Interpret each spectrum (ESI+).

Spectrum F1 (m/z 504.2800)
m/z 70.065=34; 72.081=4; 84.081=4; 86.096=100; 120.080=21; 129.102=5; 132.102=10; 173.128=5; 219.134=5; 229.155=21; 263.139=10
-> Tentative composition C25H38N5O6+. RT 2.9 min.
Fragment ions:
70.065: C4H8N+
72.081: C4H10N+
84.081: C5H10N+
86.096: C5H12N+
120.080: C8H10N+
129.102: C6H13N2O+
132.102: C6H14NO2+
173.128: C8H17N2O2+
219.134: C9H19N2O4+
229.155: C11H21N2O3+
263.139: C14H19N2O3+

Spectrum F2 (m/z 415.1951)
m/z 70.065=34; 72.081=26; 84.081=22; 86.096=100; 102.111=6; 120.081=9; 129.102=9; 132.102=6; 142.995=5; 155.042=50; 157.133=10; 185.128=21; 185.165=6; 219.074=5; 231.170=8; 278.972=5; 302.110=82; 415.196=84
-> Likely formula C19H28N4O5 ([M+Na]+, ion C19H28N4NaO5+). Likely class: Polypeptides. RT 3.0 min.
Fragment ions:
70.065: C4H8N+
72.081: C4H10N+
84.081: C5H10N+
86.096: C5H12N+
120.081: C8H10N+
129.102: C6H13N2O+
132.102: C6H14NO2+
142.995: C3H4NaO5+
155.042: C4H8N2NaO3+
157.133: C8H17N2O+
185.128: C9H17N2O2+
185.165: C10H21N2O+
219.074: C9H12N2NaO3+
231.170: C11H23N2O3+
302.110: C13H17N3NaO4+
415.196: C19H28N4NaO5+ (precursor)

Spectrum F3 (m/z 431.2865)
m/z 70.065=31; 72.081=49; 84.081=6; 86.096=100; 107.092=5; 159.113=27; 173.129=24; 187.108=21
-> Likely formula C20H38N4O6 ([M+H]+, ion C20H39N4O6+). RT 3.1 min.
Fragment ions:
70.065: C4H8N+
72.081: C4H10N+
84.081: C5H10N+
86.096: C5H12N+
159.113: C7H15N2O2+
173.129: C8H17N2O2+
187.108: C8H15N2O3+

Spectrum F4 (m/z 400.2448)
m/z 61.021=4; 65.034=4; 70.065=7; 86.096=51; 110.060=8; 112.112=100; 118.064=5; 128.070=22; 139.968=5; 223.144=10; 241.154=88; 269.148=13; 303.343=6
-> Fragments with one fitting formula: 128.070 C6H10NO2+, 112.112 C7H14N+, 110.060 C6H8NO+, 86.096 C5H12N+, 70.065 C4H8N+. Ranked ion formulas (unconfirmed): C19H34N3O6+, score 0.18. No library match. RT 3.3 min.

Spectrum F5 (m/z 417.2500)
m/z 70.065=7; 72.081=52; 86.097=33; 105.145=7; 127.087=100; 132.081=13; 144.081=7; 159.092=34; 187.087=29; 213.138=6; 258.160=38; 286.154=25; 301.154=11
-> Likely formula C22H32N4O4 ([M+H]+, ion C22H33N4O4+). Likely class: Polypeptides. RT 3.3 min.
Fragment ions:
70.065: C4H8N+
72.081: C4H10N+
86.097: C5H12N+
127.087: C6H11N2O+
132.081: C9H10N+
144.081: C10H10N+
159.092: C10H11N2+
187.087: C11H11N2O+
213.138: C14H17N2+
258.160: C15H20N3O+
286.154: C16H20N3O2+
301.154: C17H21N2O3+
Chance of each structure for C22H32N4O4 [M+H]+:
CC(C)CC(NC(=O)C(Cc1c[nH]c2ccccc12)NC(=O)C(N)C(C)C)C(=O)O: 8%
CCC(C)C(NC(=O)C(Cc1c[nH]c2ccccc12)NC(=O)C(N)C(C)C)C(=O)O: 5%
not listed: 87%

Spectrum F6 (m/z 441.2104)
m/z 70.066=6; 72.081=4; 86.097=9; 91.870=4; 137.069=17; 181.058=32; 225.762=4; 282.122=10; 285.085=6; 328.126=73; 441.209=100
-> Likely formula C21H30N4O5 ([M+Na]+, ion C21H30N4NaO5+). RT 3.4 min.
Fragment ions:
70.066: C4H8N+
72.081: C4H10N+
86.097: C5H12N+
137.069: C5H10N2NaO+
181.058: C6H10N2NaO3+
282.122: C14H17N3NaO2+
285.085: C13H14N2NaO4+
328.126: C15H19N3NaO4+
441.209: C21H30N4NaO5+ (precursor)

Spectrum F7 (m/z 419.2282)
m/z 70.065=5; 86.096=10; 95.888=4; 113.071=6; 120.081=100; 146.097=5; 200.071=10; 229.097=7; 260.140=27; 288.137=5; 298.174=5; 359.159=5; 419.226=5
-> Likely formula C21H30N4O5 ([M+H]+, ion C21H31N4O5+). Another ion of the same compound would help confirm this. RT 3.4 min.
Fragment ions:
70.065: C4H8N+
86.096: C5H12N+
113.071: C5H9N2O+
120.081: C8H10N+
146.097: C10H12N+
200.071: C12H10NO2+
229.097: C13H13N2O2+
260.140: C14H18N3O2+
359.159: C19H23N2O5+
419.226: C21H31N4O5+ (precursor)

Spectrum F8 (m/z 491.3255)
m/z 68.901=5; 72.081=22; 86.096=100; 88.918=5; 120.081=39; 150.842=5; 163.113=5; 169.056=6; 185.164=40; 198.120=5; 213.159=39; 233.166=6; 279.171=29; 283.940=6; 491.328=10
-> [M+H]+ of C26H42N4O5; a weak lead is CC(C)CC(N)C(=O)NC(CC(C)C)C(=O)NC(C(=O)NC(Cc1ccccc1)C(=O)O)C(C)C or something close to it. Likely class: Polypeptides. RT 3.7 min.
Fragment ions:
72.081: C4H10N+
86.096: C5H12N+
120.081: C8H10N+
185.164: C10H21N2O+
213.159: C11H21N2O2+
233.166: C14H21N2O+
279.171: C15H23N2O3+
491.328: C26H43N4O5+ (precursor)

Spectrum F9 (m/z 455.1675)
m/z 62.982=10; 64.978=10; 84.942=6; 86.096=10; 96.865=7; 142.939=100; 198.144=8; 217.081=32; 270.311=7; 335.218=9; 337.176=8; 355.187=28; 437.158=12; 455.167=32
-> Losses from the precursor: H2O to 437.158. Fragments with one fitting formula: 86.096 C5H12N+. Formula: undetermined. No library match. RT 4.0 min.

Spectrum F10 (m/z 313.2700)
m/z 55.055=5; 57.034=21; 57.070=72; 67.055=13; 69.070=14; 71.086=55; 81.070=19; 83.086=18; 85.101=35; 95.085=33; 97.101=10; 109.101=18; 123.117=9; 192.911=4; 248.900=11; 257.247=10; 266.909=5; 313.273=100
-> Fragments with one fitting formula: 109.101 C8H13+, 97.101 C7H13+, 95.085 C7H11+, 85.101 C6H13+, 83.086 C6H11+, 81.070 C6H9+, 71.086 C5H11+, 69.070 C5H9+, 67.055 C5H7+, 57.070 C4H9+, 57.034 C3H5O+, 55.055 C4H7+. Formula: undetermined. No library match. RT 6.1 min.

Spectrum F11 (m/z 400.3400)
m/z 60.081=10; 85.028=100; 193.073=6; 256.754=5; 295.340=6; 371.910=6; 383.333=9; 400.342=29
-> Tentative composition C23H46NO4+. This scan alone may not settle the call. RT 6.9 min.
Fragment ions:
60.081: C3H10N+
85.028: C4H5O2+
400.342: C23H46NO4+ (precursor)

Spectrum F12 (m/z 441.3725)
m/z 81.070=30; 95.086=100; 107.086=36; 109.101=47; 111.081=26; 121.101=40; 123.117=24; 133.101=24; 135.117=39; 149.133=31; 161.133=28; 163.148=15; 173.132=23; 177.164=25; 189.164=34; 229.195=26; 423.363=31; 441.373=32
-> Likely 11-oxo-alpha-amyrin, CC1CCC2(C)CCC3(C)C(=CC(=O)C4C5(C)CCC(O)C(C)(C)C5CCC43C)C2C1C or a close isomer (C30H48O2, [M+H]+). Likely class: Prenol lipids. RT 7.1 min.
Fragment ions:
81.070: C6H9+
95.086: C7H11+
107.086: C8H11+
109.101: C8H13+
111.081: C7H11O+
121.101: C9H13+
123.117: C9H15+
133.101: C10H13+
135.117: C10H15+
149.133: C11H17+
161.133: C12H17+
163.148: C12H19+
173.132: C13H17+
177.164: C13H21+
189.164: C14H21+
229.195: C17H25+
423.363: C30H47O+
441.373: C30H49O2+ (precursor)
Chance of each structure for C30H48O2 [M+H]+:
11-oxo-beta-amyrin, CC1(C)CCC2(C)CCC3(C)C(=CC(=O)C4C5(C)CCC(O)C(C)(C)C5CCC43C)C2C1: 28%
11-oxo-alpha-amyrin, CC1CCC2(C)CCC3(C)C(=CC(=O)C4C5(C)CCC(O)C(C)(C)C5CCC43C)C2C1C: 17%
not listed: 55%

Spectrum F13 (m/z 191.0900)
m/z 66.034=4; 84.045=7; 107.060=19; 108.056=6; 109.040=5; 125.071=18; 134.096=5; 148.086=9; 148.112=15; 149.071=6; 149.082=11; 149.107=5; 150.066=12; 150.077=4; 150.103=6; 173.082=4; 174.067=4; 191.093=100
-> Tentative composition C9H11N4O+. RT 11.7 min.
Fragment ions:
66.034: C4H4N+
84.045: C4H6NO+
107.060: C6H7N2+
108.056: C5H6N3+
109.040: C5H5N2O+
125.071: C6H9N2O+
148.086: C8H10N3+
149.071: C8H9N2O+
149.082: C7H9N4+
150.066: C7H8N3O+
173.082: C9H9N4+
174.067: C9H8N3O+
191.093: C9H11N4O+ (precursor)

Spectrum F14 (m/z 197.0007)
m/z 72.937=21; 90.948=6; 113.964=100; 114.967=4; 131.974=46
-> Likely inorganic or metal-containing ion. RT 12.1 min.

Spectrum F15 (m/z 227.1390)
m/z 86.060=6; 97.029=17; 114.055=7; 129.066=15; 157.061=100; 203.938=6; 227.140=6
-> Tentatively pentobarbital, CCCC(C)C1(CC)C(=O)NC(=O)NC1=O (C11H18N2O3, [M+H]+). RT 12.4 min.
Fragment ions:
86.060: C4H8NO+
97.029: C5H5O2+
114.055: C5H8NO2+
129.066: C5H9N2O2+
157.061: C6H9N2O3+
227.140: C11H19N2O3+ (precursor)
Chance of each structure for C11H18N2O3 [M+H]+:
pentobarbital, CCCC(C)C1(CC)C(=O)NC(=O)NC1=O: 60%
Amobarbital, CCC1(CCC(C)C)C(=O)N=C(O)NC1=O: 14%
5-ethyl-5-pentan-3-yl-1,3-diazinane-2,4,6-trione, CCC(CC)C1(CC)C(=O)NC(=O)NC1=O: 8%
not listed: 18%

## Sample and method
Sample origin: Rattus
Mass spectrometer: Q Exactive
Preparation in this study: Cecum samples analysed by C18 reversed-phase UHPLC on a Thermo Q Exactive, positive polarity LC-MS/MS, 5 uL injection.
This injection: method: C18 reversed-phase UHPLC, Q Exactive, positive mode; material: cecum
Project: SEED - Rat Cecum
MassIVE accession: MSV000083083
